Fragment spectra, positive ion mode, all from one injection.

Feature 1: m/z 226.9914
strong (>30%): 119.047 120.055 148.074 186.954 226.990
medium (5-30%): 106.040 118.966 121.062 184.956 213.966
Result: Ion formula probably C7H8BrN4+. It comes off at 1.6 min.
Assigned peaks: 106.040 C5H4N3+ loss of C2H4BrN; 120.055 C6H6N3+ loss of CH2BrN; 226.990 C7H8BrN4+ precursor

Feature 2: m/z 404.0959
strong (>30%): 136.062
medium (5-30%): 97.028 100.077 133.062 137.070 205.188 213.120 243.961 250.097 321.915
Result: Ion formula probably C13H19N5O8P+. It comes off at 2.3 min.
Chance of each structure for C13H18N5O8P [M+H]+: propanoyl-AMP, CCC(=O)OP(=O)(O)OCC1OC(n2cnc3c(N)ncnc32)C(O)C1O: 30%; CCOC(=O)P(=O)(O)OCC1OC(n2cnc3c(N)ncnc32)C(O)C1O: 5%; something else: 65%
Assigned peaks: 97.028 C5H5O2+; 100.077 C5H10NO+

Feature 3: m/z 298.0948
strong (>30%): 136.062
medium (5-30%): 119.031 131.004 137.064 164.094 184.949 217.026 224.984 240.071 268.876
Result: Ion formula probably C11H16N5O3S+. A better scan would help confirm this. It comes off at 2.3 min.
Assigned peaks: 136.062 C5H6N5+ loss of C6H10O3S

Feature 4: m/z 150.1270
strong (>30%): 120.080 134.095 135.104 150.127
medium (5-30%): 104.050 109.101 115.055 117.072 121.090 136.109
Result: Ion formula C10H16N+; adduct and structure open. Class: Pyridines and derivatives. A better scan would help confirm this. It comes off at 3.0 min.
Assigned peaks: 109.101 C8H13+ loss of C2H3N; 120.080 C8H10N+ loss of C2H6; 134.095 C9H12N+ loss of CH4; 150.127 C10H16N+ precursor

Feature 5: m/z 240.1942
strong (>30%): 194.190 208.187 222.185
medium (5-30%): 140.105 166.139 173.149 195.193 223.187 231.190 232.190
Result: Ion formula probably C14H26NO2+. Some main peaks are unassigned, so the spectrum may be mixed. It comes off at 4.2 min.

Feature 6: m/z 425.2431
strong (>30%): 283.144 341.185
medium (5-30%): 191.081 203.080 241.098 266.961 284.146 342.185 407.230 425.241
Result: C25H33N2O4+; most likely C25H32N2O4 as [M+H]+. No structure assigned. A better scan would help confirm this. It comes off at 4.5 min.
Assigned peaks: 191.081 C10H11N2O2+; 203.080 C11H11N2O2+; 241.098 C14H13N2O2+ loss of C11H20O2; 341.185 C20H25N2O3+ loss of C5H8O; 407.230 C25H31N2O3+ loss of H2O

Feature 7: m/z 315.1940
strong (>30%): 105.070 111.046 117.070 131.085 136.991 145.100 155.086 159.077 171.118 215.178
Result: C20H27O3+; most likely C20H26O3 as [M+H]+. No structure assigned. It comes off at 6.3 min.
Assigned peaks: 105.070 C8H9+; 111.046 C6H7O2+; 117.070 C9H9+ loss of C11H18O3; 131.085 C10H11+ loss of C10H16O3; 145.100 C11H13+ loss of C9H14O3; 155.086 C12H11+ loss of C8H16O3; 171.118 C13H15+ loss of C7H12O3; 215.178 C16H23+ loss of C4H4O3

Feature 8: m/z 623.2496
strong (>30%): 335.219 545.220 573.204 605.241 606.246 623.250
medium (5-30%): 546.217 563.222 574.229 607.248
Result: Ion formula probably C35H35N4O7+. It comes off at 7.3 min.

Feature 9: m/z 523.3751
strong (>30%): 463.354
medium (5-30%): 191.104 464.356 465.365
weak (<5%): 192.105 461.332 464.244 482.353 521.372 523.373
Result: Ion formula probably C32H52NaO4+. It comes off at 8.5 min.
Assigned peaks: 463.354 C30H48NaO2+ loss of C2H4O2; 465.365 C30H50NaO2+ loss of C2H2O2; 523.373 C32H52NaO4+ precursor

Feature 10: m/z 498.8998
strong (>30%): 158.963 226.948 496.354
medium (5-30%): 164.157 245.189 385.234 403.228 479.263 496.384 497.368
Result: Reads as inorganic or metal-containing ion. A better scan would help confirm this. It comes off at 8.6 min.

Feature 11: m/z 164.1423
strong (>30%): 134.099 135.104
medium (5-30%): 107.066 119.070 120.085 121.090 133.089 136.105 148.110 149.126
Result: C11H18N+; most likely C11H17N as [M+H]+. No structure assigned. It comes off at 8.8 min.

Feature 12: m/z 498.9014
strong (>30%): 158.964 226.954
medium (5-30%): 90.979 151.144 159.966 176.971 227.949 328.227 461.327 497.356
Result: Reads as inorganic or metal-containing ion. A better scan would help confirm this. It comes off at 8.9 min.

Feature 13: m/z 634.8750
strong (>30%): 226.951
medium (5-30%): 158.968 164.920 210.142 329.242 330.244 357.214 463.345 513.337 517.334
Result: Reads as inorganic or metal-containing ion. A better scan would help confirm this. It comes off at 9.0 min.

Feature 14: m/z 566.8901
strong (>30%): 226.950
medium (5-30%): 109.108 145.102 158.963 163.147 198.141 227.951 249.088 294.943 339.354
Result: Reads as salt cluster ion (C8O8F12Na5+). A better scan would help confirm this. It comes off at 9.0 min.

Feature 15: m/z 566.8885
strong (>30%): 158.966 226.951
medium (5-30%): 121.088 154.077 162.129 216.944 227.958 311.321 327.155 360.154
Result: Reads as inorganic or metal-containing ion. A better scan would help confirm this. It comes off at 9.0 min.

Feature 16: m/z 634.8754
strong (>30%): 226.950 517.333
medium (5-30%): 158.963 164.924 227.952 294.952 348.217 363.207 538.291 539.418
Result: Reads as inorganic or metal-containing ion. A better scan would help confirm this. It comes off at 9.1 min.

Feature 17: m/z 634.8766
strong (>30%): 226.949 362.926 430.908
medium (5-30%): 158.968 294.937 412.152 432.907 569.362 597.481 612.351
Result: Reads as inorganic or metal-containing ion. A better scan would help confirm this. It comes off at 9.1 min.

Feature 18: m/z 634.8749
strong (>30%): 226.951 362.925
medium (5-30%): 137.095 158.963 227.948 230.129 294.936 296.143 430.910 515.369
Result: Reads as inorganic or metal-containing ion. A better scan would help confirm this. It comes off at 9.2 min.

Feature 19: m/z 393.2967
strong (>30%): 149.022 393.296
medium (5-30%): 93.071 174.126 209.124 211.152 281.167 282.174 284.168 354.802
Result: Ion formula C22H42NaO4+; adduct and structure open. A better scan would help confirm this. It comes off at 9.2 min.

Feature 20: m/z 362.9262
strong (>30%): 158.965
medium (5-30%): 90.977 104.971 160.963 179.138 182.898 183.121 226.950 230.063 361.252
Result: Reads as inorganic or metal-containing ion. A better scan would help confirm this. It comes off at 9.3 min.

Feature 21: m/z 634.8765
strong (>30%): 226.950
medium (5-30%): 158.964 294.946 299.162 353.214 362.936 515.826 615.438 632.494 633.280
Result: Reads as inorganic or metal-containing ion. A better scan would help confirm this. It comes off at 9.3 min.

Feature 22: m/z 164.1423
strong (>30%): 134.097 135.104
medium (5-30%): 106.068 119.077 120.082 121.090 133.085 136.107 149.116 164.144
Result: C11H18N+; most likely C11H17N as [M+H]+. No structure assigned. Class: Pyridines and derivatives. A better scan would help confirm this. It comes off at 9.5 min.
Assigned peaks: 120.082 C8H10N+ loss of C3H8; 134.097 C9H12N+ loss of C2H6; 164.144 C11H18N+ precursor

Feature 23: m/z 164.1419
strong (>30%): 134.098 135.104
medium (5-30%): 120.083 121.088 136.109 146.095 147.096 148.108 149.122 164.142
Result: C11H18N+; most likely C11H17N as [M+H]+. No structure assigned. Some main peaks are unassigned, so the spectrum may be mixed. It comes off at 9.5 min.

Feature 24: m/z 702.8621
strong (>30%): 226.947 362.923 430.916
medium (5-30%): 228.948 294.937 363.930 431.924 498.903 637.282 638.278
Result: Reads as salt cluster ion (C7H14O21P2Na9+). A better scan would help confirm this. It comes off at 9.6 min.

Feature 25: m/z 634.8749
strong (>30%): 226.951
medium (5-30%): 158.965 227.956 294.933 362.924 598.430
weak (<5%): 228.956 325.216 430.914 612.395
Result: Reads as inorganic or metal-containing ion. It comes off at 9.8 min.

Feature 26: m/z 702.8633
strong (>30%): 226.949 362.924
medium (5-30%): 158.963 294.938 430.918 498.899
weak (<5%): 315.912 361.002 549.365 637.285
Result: Reads as salt cluster ion (C7H14O21P2Na9+). A better scan would help confirm this. It comes off at 10.1 min.

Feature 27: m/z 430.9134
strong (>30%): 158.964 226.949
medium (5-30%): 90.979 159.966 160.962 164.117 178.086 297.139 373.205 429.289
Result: Reads as salt cluster ion (C6H6O12Na7+). It comes off at 10.4 min.

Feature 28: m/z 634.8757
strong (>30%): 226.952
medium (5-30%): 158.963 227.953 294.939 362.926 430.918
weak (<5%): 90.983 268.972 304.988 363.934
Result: Reads as inorganic or metal-containing ion. It comes off at 10.4 min.

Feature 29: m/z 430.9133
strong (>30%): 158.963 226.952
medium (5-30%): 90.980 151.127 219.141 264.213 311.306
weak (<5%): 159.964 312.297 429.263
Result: Reads as inorganic or metal-containing ion. It comes off at 10.4 min.

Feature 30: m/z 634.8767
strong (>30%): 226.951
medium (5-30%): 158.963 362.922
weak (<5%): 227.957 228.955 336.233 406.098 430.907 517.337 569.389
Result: Reads as inorganic or metal-containing ion. It comes off at 10.4 min.

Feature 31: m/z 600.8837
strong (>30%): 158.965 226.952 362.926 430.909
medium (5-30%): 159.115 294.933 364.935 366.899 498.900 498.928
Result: Reads as inorganic or metal-containing ion. A better scan would help confirm this. It comes off at 10.6 min.

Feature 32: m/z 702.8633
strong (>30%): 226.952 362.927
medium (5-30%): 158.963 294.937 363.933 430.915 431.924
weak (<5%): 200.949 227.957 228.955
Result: Reads as salt cluster ion (C7H14O21P2Na9+). A better scan would help confirm this. It comes off at 10.7 min.

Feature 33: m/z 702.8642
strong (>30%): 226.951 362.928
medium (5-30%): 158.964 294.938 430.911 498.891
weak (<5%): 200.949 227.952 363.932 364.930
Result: Reads as salt cluster ion (C7H14O21P2Na9+). It comes off at 10.7 min.

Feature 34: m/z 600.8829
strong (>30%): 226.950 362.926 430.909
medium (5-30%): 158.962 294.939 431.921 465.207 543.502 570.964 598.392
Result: Reads as inorganic or metal-containing ion. A better scan would help confirm this. It comes off at 10.8 min.

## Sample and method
Study organism: Scleractinia
Instrument: maXis
Preparation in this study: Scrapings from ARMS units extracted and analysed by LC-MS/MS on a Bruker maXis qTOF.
Material: ARMS unit scrapings
Method: maXis qTOF LC-MS
Setting: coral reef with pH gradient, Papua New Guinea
Study: Papua New Guinea pH gradient ARMS
